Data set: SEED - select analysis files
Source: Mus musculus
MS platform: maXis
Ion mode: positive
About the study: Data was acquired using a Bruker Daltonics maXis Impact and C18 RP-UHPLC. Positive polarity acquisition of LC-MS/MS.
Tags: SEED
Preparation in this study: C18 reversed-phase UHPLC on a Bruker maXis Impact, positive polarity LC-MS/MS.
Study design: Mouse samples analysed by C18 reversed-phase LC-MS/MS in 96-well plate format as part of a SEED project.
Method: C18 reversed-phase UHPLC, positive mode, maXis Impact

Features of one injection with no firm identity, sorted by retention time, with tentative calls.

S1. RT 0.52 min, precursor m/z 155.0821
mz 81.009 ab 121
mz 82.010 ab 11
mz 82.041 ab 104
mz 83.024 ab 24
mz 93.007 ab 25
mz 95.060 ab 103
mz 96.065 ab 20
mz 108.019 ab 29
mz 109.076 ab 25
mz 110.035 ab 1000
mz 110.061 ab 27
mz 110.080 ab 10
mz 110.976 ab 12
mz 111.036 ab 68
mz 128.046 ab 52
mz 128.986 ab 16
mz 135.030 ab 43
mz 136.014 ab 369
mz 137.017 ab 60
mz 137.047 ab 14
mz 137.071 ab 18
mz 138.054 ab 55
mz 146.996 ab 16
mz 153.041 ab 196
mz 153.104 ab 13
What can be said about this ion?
Best ion formula, uncertain: C7H11N2O2+. This ion alone may not settle the call.

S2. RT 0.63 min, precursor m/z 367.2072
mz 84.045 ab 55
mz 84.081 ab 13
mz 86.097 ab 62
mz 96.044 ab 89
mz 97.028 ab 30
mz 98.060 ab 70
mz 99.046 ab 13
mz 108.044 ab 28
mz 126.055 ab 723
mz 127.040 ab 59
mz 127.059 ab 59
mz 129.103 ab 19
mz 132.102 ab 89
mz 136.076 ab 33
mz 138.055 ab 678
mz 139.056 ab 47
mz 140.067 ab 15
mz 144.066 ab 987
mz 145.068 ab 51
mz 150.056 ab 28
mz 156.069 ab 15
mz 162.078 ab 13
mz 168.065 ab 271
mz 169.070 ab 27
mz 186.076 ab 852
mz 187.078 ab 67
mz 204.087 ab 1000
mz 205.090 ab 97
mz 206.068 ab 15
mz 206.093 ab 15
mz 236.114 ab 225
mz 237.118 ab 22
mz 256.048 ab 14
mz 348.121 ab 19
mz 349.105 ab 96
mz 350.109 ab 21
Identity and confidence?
Small ions: 144.066 C6H10NO3+, 138.055 C7H8NO2+, 132.102 C6H14NO2+, 127.040 C6H7O3+, 126.055 C6H8NO2+, 98.060 C5H8NO+, 96.044 C5H6NO+, 86.097 C5H12N+, 84.045 C4H6NO+.

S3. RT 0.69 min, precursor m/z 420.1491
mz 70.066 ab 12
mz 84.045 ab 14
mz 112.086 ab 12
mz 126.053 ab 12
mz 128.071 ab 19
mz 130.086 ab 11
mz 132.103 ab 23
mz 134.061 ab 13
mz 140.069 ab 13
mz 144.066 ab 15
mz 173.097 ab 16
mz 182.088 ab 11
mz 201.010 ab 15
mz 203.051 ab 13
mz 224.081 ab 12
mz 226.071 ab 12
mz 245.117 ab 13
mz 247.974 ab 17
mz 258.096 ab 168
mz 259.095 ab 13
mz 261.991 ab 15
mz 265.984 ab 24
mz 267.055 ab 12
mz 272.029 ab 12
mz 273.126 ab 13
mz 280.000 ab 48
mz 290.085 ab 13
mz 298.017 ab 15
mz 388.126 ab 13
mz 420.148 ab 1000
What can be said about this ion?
Best ion formula, uncertain: C15H27NNaO11+.
Possible structures for C15H27NO11 [M+Na]+ (probability): 0.16 beta-Galp-(1->4)-GlcpNAc-OMe, COC1OC(CO)C(OC2OC(CO)C(O)C(O)C2O)C(O)C1NC(C)=O | 0.05 COC1OC(CO)C(O)C(OC2OC(CO)C(O)C(O)C2O)C1NC(C)=O | 0.04 COC1OC(COC2OC(CO)C(O)C(O)C2O)C(O)C(O)C1NC(C)=O | 0.04 COCC1OC(O)C(NC(C)=O)C(O)C1OC1OC(CO)C(O)C(O)C1O | 0.71 none of these
Peak formulas, by exact mass: 420.148: C15H27NNaO11+ precursor | 290.085: C9H17NNaO8+ | 258.096: C9H17NNaO6+ | 226.071: C10H12NO5+ | 173.097: C12H13O+ | 144.066: C6H10NO3+ | 140.069: C5H11NNaO2+ | 134.061: C8H8NO+ | 132.103: C6H14NO2+ | 130.086: C6H12NO2+ | 128.071: C6H10NO2+ | 126.053: C4H9NNaO2+ | 84.045: C4H6NO+

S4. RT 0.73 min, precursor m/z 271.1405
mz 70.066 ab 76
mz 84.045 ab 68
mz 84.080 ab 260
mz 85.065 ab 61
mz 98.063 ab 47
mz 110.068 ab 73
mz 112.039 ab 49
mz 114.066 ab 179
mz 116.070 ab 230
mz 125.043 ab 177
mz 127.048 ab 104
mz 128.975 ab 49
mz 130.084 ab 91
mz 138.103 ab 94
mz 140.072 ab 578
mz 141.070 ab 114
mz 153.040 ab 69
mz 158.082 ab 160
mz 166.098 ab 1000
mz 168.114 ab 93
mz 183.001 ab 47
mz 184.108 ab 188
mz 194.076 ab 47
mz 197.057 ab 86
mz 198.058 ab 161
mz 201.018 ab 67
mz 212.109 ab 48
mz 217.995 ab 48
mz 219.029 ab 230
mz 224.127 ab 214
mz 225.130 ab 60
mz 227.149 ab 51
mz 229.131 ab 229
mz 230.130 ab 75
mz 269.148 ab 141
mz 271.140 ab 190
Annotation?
C11H19N4O4+; most likely C11H18N4O4 as [M+H]+. No structure assigned.
Peak formulas, by exact mass: 271.140: C11H19N4O4+ precursor | 229.131: C9H17N4O3+ | 224.127: C10H16N4O2+• | 197.057: C8H9N2O4+ | 168.114: C8H14N3O+ | 166.098: C8H12N3O+ | 158.082: C7H12NO3+ | 153.040: C5H5N4O2+ | 140.072: C7H10NO2+ | 138.103: C7H12N3+ | 116.070: C5H10NO2+ | 114.066: C4H8N3O+ | 112.039: C5H6NO2+ | 85.065: C5H9O+ | 84.080: C5H10N+ | 84.045: C4H6NO+ | 70.066: C4H8N+

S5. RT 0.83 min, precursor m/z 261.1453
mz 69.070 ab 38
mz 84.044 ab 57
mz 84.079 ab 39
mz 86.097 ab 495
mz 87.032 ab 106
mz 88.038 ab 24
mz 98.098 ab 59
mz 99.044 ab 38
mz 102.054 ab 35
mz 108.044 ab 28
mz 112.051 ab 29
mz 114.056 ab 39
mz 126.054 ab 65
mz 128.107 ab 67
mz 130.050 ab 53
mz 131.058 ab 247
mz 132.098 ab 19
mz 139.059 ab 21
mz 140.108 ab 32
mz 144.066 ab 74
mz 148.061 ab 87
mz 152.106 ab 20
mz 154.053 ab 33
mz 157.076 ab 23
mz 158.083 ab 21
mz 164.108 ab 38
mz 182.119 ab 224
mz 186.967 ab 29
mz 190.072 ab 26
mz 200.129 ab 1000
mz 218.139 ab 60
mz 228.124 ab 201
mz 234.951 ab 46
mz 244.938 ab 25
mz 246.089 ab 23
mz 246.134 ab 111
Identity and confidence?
Best ion formula, uncertain: C11H21N2O5+.
Peak formulas, by exact mass: 218.139: C10H20NO4+ | 200.129: C10H18NO3+ | 182.119: C10H16NO2+ | 148.061: C5H10NO4+ | 144.066: C6H10NO3+ | 130.050: C5H8NO3+ | 128.107: C7H14NO+ | 86.097: C5H12N+ | 84.044: C4H6NO+

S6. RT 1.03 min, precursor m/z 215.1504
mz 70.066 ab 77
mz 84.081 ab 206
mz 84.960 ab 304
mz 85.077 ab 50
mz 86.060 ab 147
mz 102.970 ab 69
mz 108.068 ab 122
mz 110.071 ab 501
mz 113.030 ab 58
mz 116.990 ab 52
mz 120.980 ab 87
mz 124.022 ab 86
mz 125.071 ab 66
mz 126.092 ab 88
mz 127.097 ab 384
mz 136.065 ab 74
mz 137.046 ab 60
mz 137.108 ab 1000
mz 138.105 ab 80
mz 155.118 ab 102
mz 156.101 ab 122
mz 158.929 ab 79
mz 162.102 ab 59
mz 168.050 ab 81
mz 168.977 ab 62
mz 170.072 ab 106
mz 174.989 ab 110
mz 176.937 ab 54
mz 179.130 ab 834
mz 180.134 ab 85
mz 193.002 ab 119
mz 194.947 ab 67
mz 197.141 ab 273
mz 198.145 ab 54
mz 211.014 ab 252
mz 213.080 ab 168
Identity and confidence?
Precursor loses H2O to 197.141, 2 H2O to 179.130. Tentative formulas, best first: C9H19N4O2+ (score 0.61, explains 53%). Assuming C9H19N4O2+: fragments: 197.141 C9H17N4O+, 179.130 C9H15N4+, 162.102 C9H12N3+, 155.118 C8H15N2O+, 137.108 C8H13N2+, 126.092 C7H12NO+, 125.071 C6H9N2O+, 110.071 C5H8N3+, 86.060 C4H8NO+, 85.077 C4H9N2+, 84.081 C5H10N+, 70.066 C4H8N+.

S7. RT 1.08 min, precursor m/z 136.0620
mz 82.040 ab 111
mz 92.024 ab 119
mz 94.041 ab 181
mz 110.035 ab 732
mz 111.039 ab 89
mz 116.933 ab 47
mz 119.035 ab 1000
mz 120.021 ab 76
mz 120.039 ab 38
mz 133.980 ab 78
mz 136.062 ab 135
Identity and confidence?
Best ion formula, uncertain: C5H6N5+. May be an in-source fragment.
Peak formulas, by exact mass: 136.062: C5H6N5+ precursor | 119.035: C5H3N4+ | 94.041: C4H4N3+ | 92.024: C4H2N3+ | 82.040: C3H4N3+

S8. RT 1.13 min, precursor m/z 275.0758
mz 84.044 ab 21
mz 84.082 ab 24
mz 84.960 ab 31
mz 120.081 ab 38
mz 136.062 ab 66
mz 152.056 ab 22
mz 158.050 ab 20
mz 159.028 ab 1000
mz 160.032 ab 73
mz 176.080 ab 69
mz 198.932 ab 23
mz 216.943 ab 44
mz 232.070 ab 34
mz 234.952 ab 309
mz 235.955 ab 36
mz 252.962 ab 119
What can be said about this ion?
[M+Na]+ of C10H12N4O4; a weak lead is Deoxyinosine, O=c1[nH]cnc2c1ncn2C1CC(O)C(CO)O1 or something close to it.
Possible structures for C10H12N4O4 [M+Na]+ (probability): 0.46 Deoxyinosine, O=c1[nH]cnc2c1ncn2C1CC(O)C(CO)O1 | 0.54 none of these
Peak formulas, by exact mass: 176.080: C7H11N3NaO+ | 159.028: C5H4N4NaO+ | 136.062: C4H10NO4+

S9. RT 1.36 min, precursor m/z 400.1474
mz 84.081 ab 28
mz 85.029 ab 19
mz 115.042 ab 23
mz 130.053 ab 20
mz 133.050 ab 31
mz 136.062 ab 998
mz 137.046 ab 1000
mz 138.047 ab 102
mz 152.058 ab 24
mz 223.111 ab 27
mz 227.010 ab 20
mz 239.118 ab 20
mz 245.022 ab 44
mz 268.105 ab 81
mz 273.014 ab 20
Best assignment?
C15H22N5O8+; most likely C15H21N5O8 as [M+H]+. No structure assigned. This scan alone may not settle the call.
Possible structures for C15H21N5O8 [M+H]+ (probability): 0.31 Nc1ncnc2c1ncn2C1OC(COC2OC(CO)C(O)C2O)C(O)C1O | 0.16 Nc1ncnc2c1ncn2C1OC(CO)C(OC2OC(CO)C(O)C2O)C1O | 0.09 Nc1ncnc2c1ncn2C1OC(CO)C(O)C1OC1OC(CO)C(O)C1O | 0.04 Nc1ncnc2c1ncn2C1OC(COC2OCC(O)C(O)C2O)C(O)C1O | 0.03 OCC1OC(Nc2ncnc3c2ncn3C2OC(CO)C(O)C2O)C(O)C1O | 0.37 none of these
Peak formulas, by exact mass: 268.105: C10H14N5O4+ | 137.046: C5H5N4O+ | 136.062: C5H6N5+

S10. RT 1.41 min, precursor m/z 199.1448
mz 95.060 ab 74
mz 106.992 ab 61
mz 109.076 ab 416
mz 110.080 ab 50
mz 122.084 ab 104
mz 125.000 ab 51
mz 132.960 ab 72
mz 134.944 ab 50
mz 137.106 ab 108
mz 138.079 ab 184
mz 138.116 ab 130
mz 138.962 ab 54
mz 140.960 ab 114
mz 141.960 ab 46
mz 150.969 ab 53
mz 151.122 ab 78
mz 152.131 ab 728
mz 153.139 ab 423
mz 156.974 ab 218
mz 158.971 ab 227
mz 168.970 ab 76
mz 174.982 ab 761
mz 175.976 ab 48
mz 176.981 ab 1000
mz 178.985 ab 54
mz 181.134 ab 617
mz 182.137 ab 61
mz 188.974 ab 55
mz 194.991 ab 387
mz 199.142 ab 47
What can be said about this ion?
Best ion formula, uncertain: C10H19N2O2+.

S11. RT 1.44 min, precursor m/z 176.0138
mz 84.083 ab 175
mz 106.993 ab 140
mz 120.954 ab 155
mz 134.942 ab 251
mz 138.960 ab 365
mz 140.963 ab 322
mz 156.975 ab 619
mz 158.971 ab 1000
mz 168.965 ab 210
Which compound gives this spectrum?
Reads as inorganic or metal-containing ion. This scan alone may not settle the call.

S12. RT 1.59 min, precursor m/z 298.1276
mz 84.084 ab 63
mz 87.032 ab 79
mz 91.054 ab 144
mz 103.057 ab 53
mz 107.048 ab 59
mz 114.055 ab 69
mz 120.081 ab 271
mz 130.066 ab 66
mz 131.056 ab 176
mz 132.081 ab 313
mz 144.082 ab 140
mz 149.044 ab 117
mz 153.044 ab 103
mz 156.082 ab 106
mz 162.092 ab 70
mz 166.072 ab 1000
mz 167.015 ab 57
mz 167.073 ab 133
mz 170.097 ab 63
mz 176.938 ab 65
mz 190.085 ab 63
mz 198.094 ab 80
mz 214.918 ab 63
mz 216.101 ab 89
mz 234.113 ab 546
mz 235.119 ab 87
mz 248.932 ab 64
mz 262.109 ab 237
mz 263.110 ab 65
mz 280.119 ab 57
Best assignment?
Small ions: 170.097 C12H12N+, 156.082 C11H10N+, 132.081 C9H10N+, 130.066 C9H8N+, 120.081 C8H10N+, 91.054 C7H7+. Often a marker: 120.081 (phenylalanine immonium); isomers are possible.

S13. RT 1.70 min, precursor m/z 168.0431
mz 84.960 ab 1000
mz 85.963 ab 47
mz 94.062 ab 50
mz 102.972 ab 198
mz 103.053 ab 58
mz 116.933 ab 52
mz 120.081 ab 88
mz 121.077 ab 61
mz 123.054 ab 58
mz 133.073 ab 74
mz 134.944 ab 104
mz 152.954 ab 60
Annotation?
No annotation.

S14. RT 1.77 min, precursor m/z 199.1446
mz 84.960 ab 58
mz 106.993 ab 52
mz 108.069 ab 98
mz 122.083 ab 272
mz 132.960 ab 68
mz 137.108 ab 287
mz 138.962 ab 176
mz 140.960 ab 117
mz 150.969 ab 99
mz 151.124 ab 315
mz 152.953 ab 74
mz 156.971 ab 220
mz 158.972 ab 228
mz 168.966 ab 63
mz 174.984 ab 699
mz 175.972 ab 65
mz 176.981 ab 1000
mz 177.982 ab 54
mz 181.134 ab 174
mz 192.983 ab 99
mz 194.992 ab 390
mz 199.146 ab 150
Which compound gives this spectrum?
Precursor loses H2O to 181.134. Small ions: 151.124 C9H15N2+, 137.108 C8H13N2+.

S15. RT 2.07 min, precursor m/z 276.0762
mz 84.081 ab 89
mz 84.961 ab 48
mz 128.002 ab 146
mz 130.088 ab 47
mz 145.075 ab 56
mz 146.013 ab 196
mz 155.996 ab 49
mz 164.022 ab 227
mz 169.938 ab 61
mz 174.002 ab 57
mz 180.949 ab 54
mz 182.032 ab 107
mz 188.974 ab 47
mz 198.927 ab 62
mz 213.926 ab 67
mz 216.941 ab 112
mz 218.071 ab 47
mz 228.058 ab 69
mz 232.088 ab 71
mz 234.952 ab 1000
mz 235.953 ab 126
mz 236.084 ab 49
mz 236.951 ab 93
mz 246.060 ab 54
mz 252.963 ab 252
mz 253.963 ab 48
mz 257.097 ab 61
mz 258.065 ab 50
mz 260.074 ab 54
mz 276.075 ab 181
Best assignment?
Reads as metal adduct ion.

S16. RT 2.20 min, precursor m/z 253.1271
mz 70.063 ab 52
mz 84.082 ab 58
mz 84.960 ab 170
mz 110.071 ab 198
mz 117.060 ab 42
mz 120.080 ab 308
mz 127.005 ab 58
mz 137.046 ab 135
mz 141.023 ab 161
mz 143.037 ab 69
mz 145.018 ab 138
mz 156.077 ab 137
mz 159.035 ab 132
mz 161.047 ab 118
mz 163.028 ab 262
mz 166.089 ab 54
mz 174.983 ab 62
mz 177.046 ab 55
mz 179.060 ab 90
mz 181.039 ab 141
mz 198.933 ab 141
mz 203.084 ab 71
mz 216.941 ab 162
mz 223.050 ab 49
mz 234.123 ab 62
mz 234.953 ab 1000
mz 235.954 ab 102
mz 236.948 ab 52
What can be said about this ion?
Small ions: 156.077 C6H10N3O2+, 110.071 C5H8N3+. Often a marker: 110.071 (histidine immonium); isomers are possible.
